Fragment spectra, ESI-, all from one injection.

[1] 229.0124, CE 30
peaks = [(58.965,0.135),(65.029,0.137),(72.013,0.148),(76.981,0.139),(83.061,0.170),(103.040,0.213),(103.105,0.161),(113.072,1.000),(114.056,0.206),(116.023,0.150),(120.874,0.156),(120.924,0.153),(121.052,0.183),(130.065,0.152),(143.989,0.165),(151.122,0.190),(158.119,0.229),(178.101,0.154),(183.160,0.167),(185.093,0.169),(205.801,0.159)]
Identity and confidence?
Ion formula probably C5H10O8P-. A better scan would help confirm this. Much of the strong signal is not assigned to this ion. tR 3.0 min.

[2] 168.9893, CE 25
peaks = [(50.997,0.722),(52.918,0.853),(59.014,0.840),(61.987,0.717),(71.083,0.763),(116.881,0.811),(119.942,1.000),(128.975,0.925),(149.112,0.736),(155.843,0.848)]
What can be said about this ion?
Reads as inorganic or metal-containing ion. Estimated probability 0.65. tR 3.1 min.

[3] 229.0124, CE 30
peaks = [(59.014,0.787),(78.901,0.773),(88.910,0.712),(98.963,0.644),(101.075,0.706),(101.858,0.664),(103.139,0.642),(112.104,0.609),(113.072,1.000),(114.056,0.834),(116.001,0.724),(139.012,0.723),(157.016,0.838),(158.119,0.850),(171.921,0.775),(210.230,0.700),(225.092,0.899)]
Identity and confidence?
Ion formula probably C5H10O8P-. A better scan would help confirm this. Much of the strong signal is not assigned to this ion. tR 3.1 min.

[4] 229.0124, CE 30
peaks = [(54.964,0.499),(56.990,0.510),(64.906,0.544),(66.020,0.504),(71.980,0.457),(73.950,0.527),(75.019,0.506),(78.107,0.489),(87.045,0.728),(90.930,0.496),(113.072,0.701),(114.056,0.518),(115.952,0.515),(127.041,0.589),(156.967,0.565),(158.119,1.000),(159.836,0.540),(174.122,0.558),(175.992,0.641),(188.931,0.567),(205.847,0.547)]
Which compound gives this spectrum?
Ion formula probably C5H10O8P-. A better scan would help confirm this. Much of the strong signal is not assigned to this ion. tR 3.1 min.

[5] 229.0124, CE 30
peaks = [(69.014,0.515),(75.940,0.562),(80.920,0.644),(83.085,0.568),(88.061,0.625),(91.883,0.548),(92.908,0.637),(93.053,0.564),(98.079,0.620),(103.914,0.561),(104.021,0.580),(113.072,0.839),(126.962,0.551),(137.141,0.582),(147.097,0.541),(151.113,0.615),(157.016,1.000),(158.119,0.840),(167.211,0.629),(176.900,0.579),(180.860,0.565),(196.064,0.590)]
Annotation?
Ion formula probably C5H10O8P-. A better scan would help confirm this. Much of the strong signal is not assigned to this ion. tR 3.1 min.

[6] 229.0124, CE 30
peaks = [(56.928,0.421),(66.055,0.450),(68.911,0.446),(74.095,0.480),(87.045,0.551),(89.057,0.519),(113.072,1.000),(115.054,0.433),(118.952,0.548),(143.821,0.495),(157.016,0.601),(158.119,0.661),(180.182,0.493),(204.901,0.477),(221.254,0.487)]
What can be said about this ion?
Ion formula probably C5H10O8P-. A better scan would help confirm this. Much of the strong signal is not assigned to this ion. tR 3.1 min.

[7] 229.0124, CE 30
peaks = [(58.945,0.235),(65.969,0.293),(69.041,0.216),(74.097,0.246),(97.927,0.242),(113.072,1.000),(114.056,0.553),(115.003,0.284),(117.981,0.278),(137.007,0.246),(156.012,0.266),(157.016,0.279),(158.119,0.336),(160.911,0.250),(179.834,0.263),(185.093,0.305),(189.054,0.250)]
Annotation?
Ion formula probably C5H10O8P-. A better scan would help confirm this. Much of the strong signal is not assigned to this ion. tR 3.1 min.

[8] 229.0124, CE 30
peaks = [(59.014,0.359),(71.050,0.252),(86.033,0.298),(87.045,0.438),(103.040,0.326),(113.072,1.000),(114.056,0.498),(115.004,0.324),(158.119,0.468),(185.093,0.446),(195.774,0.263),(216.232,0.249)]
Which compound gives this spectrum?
Ion formula probably C5H10O8P-. A better scan would help confirm this. Much of the strong signal is not assigned to this ion. tR 3.2 min.

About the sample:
Species: Mus musculus
Acquired on: Thermo Scientific Orbitrap Fusion
Preparation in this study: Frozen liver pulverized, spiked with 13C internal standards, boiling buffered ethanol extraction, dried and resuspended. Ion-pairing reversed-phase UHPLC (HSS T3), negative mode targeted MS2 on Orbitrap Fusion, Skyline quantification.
Genotype: Slc25a13 knockout
Time: 2 days
Material: liver
Treatment: 5% glycerol in drinking water
Method: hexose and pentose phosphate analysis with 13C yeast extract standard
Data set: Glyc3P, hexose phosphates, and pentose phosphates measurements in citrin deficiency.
